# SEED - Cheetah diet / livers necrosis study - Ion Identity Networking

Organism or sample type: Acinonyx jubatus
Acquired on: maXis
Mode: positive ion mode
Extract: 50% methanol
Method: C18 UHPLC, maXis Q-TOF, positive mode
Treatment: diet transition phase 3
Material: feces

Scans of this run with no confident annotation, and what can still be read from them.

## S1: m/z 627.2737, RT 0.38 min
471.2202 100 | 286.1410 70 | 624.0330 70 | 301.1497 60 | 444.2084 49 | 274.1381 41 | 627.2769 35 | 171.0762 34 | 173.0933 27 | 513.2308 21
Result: Fragments with one fitting formula: 171.0762 C7H11N2O3+.

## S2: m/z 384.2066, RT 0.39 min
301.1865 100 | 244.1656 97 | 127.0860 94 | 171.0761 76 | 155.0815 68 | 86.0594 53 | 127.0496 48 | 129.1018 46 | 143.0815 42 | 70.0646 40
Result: Fragments with one fitting formula: 171.0761 C7H11N2O3+, 155.0815 C7H11N2O2+, 143.0815 C6H11N2O2+, 129.1018 C6H13N2O+, 127.0860 C6H11N2O+, 127.0496 C5H7N2O2+, 86.0594 C4H8NO+, 70.0646 C4H8N+. Possible markers: 70.0646 (proline immonium).

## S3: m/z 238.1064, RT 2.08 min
136.0755 100 [C8H10NO+ tyrosine immonium] | 123.0439 36 [C7H7O2+] | 119.0487 21 [C8H7O+] | 165.0546 17 [C9H9O3+ from *C(Cc1ccc(O)cc1)C(=O)O] | 137.0790 16 | 110.0704 7 | 91.0535 7 [C7H7+ benzyl/tropylium] | 120.0826 7 | 177.0804 6 | 95.0497 6 [C6H7O+ from *c1ccc(O)cc1]
Result: Likely 3-(4-hydroxyphenyl)-2-(propanoylamino)propanoic acid, CCC(=O)NC(Cc1ccc(O)cc1)C(=O)O (C12H15NO4, [M+H]+). Class: Carboxylic acids and derivatives.
Ranked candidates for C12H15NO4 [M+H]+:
  3-(4-hydroxyphenyl)-2-(propanoylamino)propanoic acid, CCC(=O)NC(Cc1ccc(O)cc1)C(=O)O (0.79)
  none of these (0.21)

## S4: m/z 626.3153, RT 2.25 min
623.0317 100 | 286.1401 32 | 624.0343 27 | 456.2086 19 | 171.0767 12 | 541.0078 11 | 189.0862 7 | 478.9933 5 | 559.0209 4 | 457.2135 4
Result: Tentative composition C27H44N7O10+. Much of the strong signal is not assigned to this ion.

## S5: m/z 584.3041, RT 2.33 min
414.1974 100 [C17H28N5O7+] | 244.1285 51 [C10H18N3O4+] | 286.1767 32 [C14H20N7+] | 155.0810 30 [C7H11N2O2+] | 171.0761 27 [C7H11N2O3+] | 415.1986 20 | 169.0975 18 [C8H13N2O2+] | 456.2459 16 | 301.1530 16 [C17H21N2O3+] | 127.0872 16 [C6H11N2O+]
Result: Tentative composition C25H42N7O9+.

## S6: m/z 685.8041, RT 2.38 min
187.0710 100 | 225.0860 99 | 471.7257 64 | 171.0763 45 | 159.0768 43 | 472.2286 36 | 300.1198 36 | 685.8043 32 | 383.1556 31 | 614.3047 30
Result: Fragments with one fitting formula: 171.0763 C7H11N2O3+.

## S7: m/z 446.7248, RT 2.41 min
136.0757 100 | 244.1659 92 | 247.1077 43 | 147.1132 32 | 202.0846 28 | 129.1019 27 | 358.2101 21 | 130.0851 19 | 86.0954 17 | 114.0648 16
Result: Fragments with one fitting formula: 136.0757 C8H10NO+, 129.1019 C6H13N2O+. Possible markers: 136.0757 (tyrosine immonium).

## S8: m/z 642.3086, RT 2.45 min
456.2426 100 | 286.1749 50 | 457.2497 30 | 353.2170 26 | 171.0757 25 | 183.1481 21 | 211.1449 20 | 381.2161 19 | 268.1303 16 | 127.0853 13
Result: Fragments with one fitting formula: 171.0757 C7H11N2O3+.

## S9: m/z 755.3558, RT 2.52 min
585.2502 100 | 415.1829 84 | 586.2544 30 | 171.0771 28 | 318.1299 18 | 755.3571 17 [precursor] | 416.1844 13 | 268.1301 11 [C13H14N7+] | 286.1411 6 [C13H16N7O+] | 410.2374 6
Result: Tentative composition C32H51N8O13+.

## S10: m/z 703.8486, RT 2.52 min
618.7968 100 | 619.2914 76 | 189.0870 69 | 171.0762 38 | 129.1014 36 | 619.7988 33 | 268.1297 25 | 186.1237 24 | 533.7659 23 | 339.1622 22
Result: Fragments with one fitting formula: 171.0762 C7H11N2O3+.

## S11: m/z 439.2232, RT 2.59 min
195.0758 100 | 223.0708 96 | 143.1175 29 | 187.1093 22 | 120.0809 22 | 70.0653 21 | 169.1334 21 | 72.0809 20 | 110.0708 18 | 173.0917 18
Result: Fragments with one fitting formula: 173.0917 C7H13N2O3+, 169.1334 C9H17N2O+, 143.1175 C7H15N2O+, 120.0809 C8H10N+, 110.0708 C5H8N3+, 72.0809 C4H10N+, 70.0653 C4H8N+. Possible markers: 120.0809 (phenylalanine immonium), 110.0708 (histidine immonium), 70.0653 (proline immonium).

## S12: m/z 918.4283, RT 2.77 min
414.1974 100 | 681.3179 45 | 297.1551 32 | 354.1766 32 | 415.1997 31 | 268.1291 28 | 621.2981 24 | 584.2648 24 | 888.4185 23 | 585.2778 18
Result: Neutral losses: CH2O to 888.4185.

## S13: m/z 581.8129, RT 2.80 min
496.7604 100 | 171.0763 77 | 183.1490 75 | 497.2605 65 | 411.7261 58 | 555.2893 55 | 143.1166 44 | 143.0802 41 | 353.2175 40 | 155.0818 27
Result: Fragments with one fitting formula: 171.0763 C7H11N2O3+.

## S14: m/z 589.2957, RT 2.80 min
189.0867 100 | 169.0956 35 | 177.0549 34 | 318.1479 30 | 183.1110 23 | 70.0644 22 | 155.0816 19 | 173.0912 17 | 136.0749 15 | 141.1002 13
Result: Fragments with one fitting formula: 173.0912 C7H13N2O3+, 155.0816 C7H11N2O2+, 70.0644 C4H8N+. Possible markers: 70.0644 (proline immonium).

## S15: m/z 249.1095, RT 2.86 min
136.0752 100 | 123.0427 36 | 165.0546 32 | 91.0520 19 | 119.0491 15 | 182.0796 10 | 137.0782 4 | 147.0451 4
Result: The ion is C12H18NaO4+. This ion alone may not settle the call. Much of the strong signal is not assigned to this ion.

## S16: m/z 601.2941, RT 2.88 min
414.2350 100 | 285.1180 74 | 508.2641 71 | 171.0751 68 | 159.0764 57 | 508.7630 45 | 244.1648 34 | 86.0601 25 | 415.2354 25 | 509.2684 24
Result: Fragments with one fitting formula: 159.0764 C6H11N2O3+, 86.0601 C4H8NO+.

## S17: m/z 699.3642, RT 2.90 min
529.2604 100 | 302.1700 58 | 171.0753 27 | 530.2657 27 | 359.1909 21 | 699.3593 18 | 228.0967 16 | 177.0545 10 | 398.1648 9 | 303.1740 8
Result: Fragments with one fitting formula: 171.0753 C7H11N2O3+.

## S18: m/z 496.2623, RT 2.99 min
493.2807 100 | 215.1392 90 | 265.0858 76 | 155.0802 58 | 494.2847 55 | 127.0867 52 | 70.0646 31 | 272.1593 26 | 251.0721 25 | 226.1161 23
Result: Fragments with one fitting formula: 127.0867 C6H11N2O+, 70.0646 C4H8N+. Possible markers: 70.0646 (proline immonium).

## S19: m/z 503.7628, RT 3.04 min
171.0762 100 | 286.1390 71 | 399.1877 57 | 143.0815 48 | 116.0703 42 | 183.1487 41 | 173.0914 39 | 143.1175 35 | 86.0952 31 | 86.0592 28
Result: Fragments with one fitting formula: 173.0914 C7H13N2O3+, 171.0762 C7H11N2O3+, 143.1175 C7H15N2O+, 143.0815 C6H11N2O2+, 116.0703 C5H10NO2+, 86.0592 C4H8NO+.

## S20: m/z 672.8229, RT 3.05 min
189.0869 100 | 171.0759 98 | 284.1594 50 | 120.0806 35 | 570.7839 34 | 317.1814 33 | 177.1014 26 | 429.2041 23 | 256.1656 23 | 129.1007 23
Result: Fragments with one fitting formula: 171.0759 C7H11N2O3+, 120.0806 C8H10N+. Possible markers: 120.0806 (phenylalanine immonium).

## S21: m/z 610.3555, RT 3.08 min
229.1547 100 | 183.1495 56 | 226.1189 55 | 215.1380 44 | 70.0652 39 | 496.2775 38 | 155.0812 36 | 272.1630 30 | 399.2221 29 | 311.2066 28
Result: Fragments with one fitting formula: 155.0812 C7H11N2O2+, 70.0652 C4H8N+. Possible markers: 70.0652 (proline immonium).

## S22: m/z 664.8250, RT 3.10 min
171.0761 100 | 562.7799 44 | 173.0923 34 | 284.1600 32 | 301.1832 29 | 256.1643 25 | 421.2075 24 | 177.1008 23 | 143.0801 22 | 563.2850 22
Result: Fragments with one fitting formula: 171.0761 C7H11N2O3+.

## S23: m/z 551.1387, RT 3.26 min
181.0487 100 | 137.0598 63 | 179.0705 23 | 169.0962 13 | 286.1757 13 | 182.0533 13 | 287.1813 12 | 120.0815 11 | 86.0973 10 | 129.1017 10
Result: Fragments with one fitting formula: 137.0598 C8H9O2+, 129.1017 C6H13N2O+.

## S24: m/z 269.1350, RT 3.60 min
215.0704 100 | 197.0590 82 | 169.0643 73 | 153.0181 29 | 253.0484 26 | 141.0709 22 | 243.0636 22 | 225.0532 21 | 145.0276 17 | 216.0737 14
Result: Not annotated.

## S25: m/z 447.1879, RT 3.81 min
377.1462 100 [C19H23NO7+•] | 243.0887 91 [C14H13NO3+•] | 244.0924 26 | 378.1457 25 | 359.1367 18 [C19H21NO6+•] | 430.1761 14 | 429.1778 11 | 447.1845 8 [precursor] | 444.2874 8 | 166.0885 7
Result: Tentative composition C21H27N4O7+.
Ranked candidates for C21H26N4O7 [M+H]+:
  CCCC(=O)OCC(O)C(O)C(O)Cn1c2nc(=O)[nH]c(=O)c-2nc2cc(C)c(C)cc21 (0.39)
  none of these (0.61)

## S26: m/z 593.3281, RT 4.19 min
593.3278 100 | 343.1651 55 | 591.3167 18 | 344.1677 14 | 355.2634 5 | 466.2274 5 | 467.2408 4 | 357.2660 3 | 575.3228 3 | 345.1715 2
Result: The ion is C30H50NaO10+. This ion alone may not settle the call.

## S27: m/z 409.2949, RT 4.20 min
353.2470 100 | 213.1630 54 [C16H21+] | 325.2518 48 [C23H33O+] | 307.2419 45 [C23H31+] | 371.2568 36 | 199.1474 35 [C15H19+] | 147.1160 35 [C11H15+] | 159.1170 33 [C12H15+] | 335.2368 33 | 161.1316 32 [C12H17+]
Result: Tentative composition C24H41O5+. Class: Steroids and steroid derivatives.

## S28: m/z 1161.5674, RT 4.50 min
169.0491 100 [C8H9O4+] | 247.0811 75 [C10H15O7+] | 187.0612 53 | 109.0279 51 [C6H5O2+] | 457.3655 46 [C30H49O3+] | 421.3453 43 [C30H45O+] | 439.3571 41 [C30H47O2+] | 127.0387 36 [C6H7O3+] | 440.3623 18 | 223.0601 13 [C11H11O5+]
Result: Likely formula C56H88O25 ([M+H]+, ion C56H89O25+).

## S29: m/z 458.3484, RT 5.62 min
458.3467 100 [precursor] | 85.0278 38 [C4H5O2+] | 315.2527 31 [C18H35O4+] | 456.3661 11 | 121.1013 11 [C9H13+] | 144.1031 9 | 139.1108 8 [C9H15O+] | 353.2681 8 [C21H37O4+] | 161.1329 7 [C12H17+] | 135.1170 7 [C10H15+]
Result: Tentative composition C25H48NO6+. This spectrum alone may not be enough to confirm it.

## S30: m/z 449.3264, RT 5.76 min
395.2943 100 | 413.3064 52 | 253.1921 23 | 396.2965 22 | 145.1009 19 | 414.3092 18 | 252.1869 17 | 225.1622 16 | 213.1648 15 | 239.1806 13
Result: Tentative composition C27H45O5+. This ion alone may not settle the call.

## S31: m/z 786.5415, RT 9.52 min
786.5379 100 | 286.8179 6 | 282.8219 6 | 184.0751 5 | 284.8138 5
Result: Tentative composition C46H77NO7P+.

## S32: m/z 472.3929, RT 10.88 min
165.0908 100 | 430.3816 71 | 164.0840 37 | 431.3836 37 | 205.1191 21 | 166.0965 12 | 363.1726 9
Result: Neutral losses: C2H2O to 430.3816. Fragments with one fitting formula: 165.0908 C10H13O2+.
